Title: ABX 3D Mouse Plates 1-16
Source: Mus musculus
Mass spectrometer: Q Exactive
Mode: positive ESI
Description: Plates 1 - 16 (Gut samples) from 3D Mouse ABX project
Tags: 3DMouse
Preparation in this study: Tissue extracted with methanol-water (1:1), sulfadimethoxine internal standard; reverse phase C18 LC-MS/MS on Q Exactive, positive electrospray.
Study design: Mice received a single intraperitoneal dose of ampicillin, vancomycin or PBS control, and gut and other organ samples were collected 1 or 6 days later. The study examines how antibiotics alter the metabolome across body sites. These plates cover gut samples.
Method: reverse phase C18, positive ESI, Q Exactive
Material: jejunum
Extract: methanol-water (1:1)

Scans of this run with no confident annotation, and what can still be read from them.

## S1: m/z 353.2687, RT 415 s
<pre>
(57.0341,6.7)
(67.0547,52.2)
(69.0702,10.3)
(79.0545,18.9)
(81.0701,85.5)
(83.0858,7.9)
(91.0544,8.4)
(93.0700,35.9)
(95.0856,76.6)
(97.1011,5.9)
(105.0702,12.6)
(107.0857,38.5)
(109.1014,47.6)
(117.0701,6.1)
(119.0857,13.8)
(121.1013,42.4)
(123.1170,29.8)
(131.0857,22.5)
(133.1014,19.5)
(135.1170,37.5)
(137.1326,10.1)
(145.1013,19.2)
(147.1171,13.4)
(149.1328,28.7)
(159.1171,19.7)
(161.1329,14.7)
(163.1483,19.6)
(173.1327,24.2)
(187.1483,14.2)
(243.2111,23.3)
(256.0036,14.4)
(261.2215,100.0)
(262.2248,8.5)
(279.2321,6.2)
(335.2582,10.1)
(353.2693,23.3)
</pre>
Tentatively the lipid MG 18:3 (C21H36O4, [M+H]+). Confidence 0.57.
Peak assignments: 57.0341 = C3H5O+; 67.0547 = C5H7+; 69.0702 = C5H9+; 79.0545 = C6H7+; 81.0701 = C6H9+; 83.0858 = C6H11+; 91.0544 = C7H7+; 93.0700 = C7H9+; 95.0856 = C7H11+; 97.1011 = C7H13+; 105.0702 = C8H9+; 107.0857 = C8H11+; 109.1014 = C8H13+; 117.0701 = C9H9+; 119.0857 = C9H11+; 121.1013 = C9H13+; 123.1170 = C9H15+; 131.0857 = C10H11+; 133.1014 = C10H13+; 135.1170 = C10H15+; 137.1326 = C10H17+; 145.1013 = C11H13+; 147.1171 = C11H15+; 149.1328 = C11H17+; 159.1171 = C12H15+; 161.1329 = C12H17+; 163.1483 = C12H19+; 173.1327 = C13H17+; 187.1483 = C14H19+; 243.2111 = C18H27+; 261.2215 = C18H29O+; 279.2321 = C18H31O2+; 335.2582 = C21H35O3+; 353.2693 = precursor

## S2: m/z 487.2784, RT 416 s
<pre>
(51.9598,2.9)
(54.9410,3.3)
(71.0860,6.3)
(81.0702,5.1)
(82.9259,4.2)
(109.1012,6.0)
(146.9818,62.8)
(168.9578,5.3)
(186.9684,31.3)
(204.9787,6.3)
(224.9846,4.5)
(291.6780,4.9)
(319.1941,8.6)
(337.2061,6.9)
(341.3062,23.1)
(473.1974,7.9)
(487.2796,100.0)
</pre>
Tentative composition C23H45NaO7P+. Confidence 0.57.
Chance of each structure for C23H45O7P [M+Na]+: CCCCCCCCCCCCCCCCCC(=O)OCC(O)COP1(=O)OCCO1 (in silico), p=0.14; other, p=0.86
Peak assignments: 71.0860 = C5H11+; 81.0702 = C6H9+; 109.1012 = C8H13+; 146.9818 = C2H5NaO4P+; 341.3062 = C21H41O3+; 487.2796 = precursor

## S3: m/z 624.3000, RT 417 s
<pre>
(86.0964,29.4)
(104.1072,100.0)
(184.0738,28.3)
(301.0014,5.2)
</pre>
By mass alone: 104.1072 C5H14NO+, 86.0964 C5H12N+. Commonly read as 104.1072 (choline), though other structures fit. Ranked ion formulas (unconfirmed): C31H46NO12+ (score 0.11, explains 100%). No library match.

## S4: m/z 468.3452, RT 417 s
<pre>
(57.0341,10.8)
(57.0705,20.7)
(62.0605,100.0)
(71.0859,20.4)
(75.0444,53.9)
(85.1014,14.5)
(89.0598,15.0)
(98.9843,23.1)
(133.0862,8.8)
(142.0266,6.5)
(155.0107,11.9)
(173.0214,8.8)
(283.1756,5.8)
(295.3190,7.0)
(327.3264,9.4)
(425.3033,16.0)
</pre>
Likely the lipid LPE O-18:0 (C23H50NO6P, [M+H]+). Confidence 0.71.
Peak assignments: 57.0341 = C3H5O+; 57.0705 = C4H9+; 62.0605 = C2H8NO+; 71.0859 = C5H11+; 75.0444 = C3H7O2+; 85.1014 = C6H13+; 98.9843 = H4O4P+; 142.0266 = C2H9NO4P+; 155.0107 = C3H8O5P+; 173.0214 = C3H10O6P+; 327.3264 = C21H43O2+; 425.3033 = C21H46O6P+

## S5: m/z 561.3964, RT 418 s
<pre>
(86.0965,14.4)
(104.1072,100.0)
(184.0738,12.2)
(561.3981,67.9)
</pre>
By mass alone: 104.1072 C5H14NO+, 86.0965 C5H12N+. Commonly read as 104.1072 (choline), though other structures fit. No confident formula. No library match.

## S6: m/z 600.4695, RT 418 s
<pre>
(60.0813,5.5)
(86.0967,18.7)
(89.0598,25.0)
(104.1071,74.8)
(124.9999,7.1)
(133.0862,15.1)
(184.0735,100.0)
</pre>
By mass alone: 133.0862 C6H13O3+, 104.1071 C5H14NO+, 89.0598 C4H9O2+, 86.0967 C5H12N+, 60.0813 C3H10N+. Commonly read as 133.0862 (polyethylene glycol unit), 104.1071 (choline), 89.0598 (polyethylene glycol unit), though other structures fit. No confident formula. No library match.

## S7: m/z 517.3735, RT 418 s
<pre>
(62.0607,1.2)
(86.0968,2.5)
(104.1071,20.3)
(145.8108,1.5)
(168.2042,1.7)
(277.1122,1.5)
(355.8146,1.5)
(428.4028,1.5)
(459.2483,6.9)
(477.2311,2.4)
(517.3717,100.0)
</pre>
By mass alone: 104.1071 C5H14NO+, 86.0968 C5H12N+, 62.0607 C2H8NO+. Commonly read as 104.1071 (choline), though other structures fit. No confident formula. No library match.

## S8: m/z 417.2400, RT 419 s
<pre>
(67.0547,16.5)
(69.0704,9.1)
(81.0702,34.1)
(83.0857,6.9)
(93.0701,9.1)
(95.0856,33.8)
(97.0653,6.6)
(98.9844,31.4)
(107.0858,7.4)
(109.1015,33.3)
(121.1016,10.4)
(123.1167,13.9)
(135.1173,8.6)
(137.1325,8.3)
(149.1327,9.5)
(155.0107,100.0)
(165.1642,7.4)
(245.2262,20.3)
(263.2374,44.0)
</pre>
Tentative composition C21H38O6P+. Confidence 0.64.
Chance of each structure for C21H37O6P [M+H]+: CPA(18:2(9Z,12Z)/0:0), CCCCCC=CCC=CCCCCCCCC(=O)OCC1COP(=O)(O)O1, p=0.43; other, p=0.57
Peak assignments: 67.0547 = C5H7+; 69.0704 = C5H9+; 81.0702 = C6H9+; 83.0857 = C6H11+; 93.0701 = C7H9+; 95.0856 = C7H11+; 97.0653 = C6H9O+; 98.9844 = H4O4P+; 107.0858 = C8H11+; 109.1015 = C8H13+; 121.1016 = C9H13+; 123.1167 = C9H15+; 135.1173 = C10H15+; 137.1325 = C10H17+; 149.1327 = C11H17+; 155.0107 = C3H8O5P+; 165.1642 = C12H21+; 245.2262 = C18H29+; 263.2374 = C18H31O+

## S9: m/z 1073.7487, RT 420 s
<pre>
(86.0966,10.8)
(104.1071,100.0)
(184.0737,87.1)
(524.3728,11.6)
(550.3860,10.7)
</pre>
By mass alone: 104.1071 C5H14NO+, 86.0966 C5H12N+. Commonly read as 104.1071 (choline), though other structures fit. No confident formula. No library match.

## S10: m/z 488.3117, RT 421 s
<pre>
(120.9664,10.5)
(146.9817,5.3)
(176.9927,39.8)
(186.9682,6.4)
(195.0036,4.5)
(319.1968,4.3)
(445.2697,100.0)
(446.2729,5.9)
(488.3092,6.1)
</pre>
Likely the lipid LPE O-18:1 (C23H48NO6P, [M+Na]+). Confidence 0.71.
Peak assignments: 146.9817 = C2H5NaO4P+; 176.9927 = C3H7NaO5P+; 195.0036 = C3H9NaO6P+; 445.2697 = C21H43NaO6P+; 488.3092 = precursor

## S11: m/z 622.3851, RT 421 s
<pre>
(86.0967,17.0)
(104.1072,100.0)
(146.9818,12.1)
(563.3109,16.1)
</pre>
Tentatively the lipid LPC 24:4 (C32H58NO7P, [M+Na]+). Confidence 0.67.
Peak assignments: 86.0967 = C5H12N+; 104.1072 = C5H14NO+; 146.9818 = C2H5NaO4P+; 563.3109 = C29H49NaO7P+

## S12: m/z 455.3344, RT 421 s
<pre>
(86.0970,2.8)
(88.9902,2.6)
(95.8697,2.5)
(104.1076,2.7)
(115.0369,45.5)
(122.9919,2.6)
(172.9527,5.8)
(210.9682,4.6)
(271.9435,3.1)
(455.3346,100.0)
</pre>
Tentative composition C24H48NaO6+. Confidence 0.88.
Peak assignments: 115.0369 = C3H8NaO3+; 122.9919 = C2H3O6+; 455.3346 = precursor

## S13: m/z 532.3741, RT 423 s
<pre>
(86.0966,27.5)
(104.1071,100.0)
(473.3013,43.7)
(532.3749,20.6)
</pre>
Likely the lipid LPC O-18:0 (C26H56NO6P, [M+Na]+). Confidence 0.83.
Peak assignments: 86.0966 = C5H12N+; 104.1071 = C5H14NO+; 473.3013 = C23H47NaO6P+; 532.3749 = precursor

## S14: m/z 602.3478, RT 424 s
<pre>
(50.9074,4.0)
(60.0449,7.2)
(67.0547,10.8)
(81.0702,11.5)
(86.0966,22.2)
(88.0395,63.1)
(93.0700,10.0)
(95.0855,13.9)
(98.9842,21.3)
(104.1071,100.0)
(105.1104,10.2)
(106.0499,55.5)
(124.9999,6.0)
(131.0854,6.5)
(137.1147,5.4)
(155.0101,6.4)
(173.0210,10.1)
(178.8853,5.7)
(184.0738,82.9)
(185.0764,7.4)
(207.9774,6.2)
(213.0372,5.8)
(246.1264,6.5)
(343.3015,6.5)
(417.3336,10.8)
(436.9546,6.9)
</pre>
Tentatively the lipid LPS 24:4 (C30H52NO9P, [M+H]+). A better scan would help confirm this. Confidence 0.54.
Peak assignments: 60.0449 = C2H6NO+; 67.0547 = C5H7+; 81.0702 = C6H9+; 86.0966 = C5H12N+; 88.0395 = C3H6NO2+; 93.0700 = C7H9+; 95.0855 = C7H11+; 98.9842 = H4O4P+; 104.1071 = C5H14NO+; 106.0499 = C3H8NO3+; 124.9999 = C2H6O4P+; 131.0854 = C10H11+; 155.0101 = C3H8O5P+; 173.0210 = C3H10O6P+; 184.0738 = C5H15NO4P+; 246.1264 = C11H21NO3P+; 343.3015 = C24H39O+

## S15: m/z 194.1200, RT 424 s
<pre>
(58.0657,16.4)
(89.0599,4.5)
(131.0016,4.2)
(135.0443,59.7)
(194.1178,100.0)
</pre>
Ion C11H16NO2+, likely [M+H]+ of C11H15NO2; structure open. Confidence 0.89.
Chance of each structure for C11H15NO2 [M+H]+: Butyl 4-aminobenzoate, CCCCOC(=O)c1ccc(N)cc1, p=0.29; pentyl pyridine-4-carboxylate, CCCCCOC(=O)c1ccncc1, p=0.07; other, p=0.64
Peak assignments: 58.0657 = C3H8N+; 135.0443 = C8H7O2+; 194.1178 = precursor

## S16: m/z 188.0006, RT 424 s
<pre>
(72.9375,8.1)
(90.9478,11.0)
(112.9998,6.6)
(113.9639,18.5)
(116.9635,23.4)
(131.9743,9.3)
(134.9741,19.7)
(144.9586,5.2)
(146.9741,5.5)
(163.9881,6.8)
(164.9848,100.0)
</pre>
Reads as inorganic or metal-containing ion. Confidence 0.80.
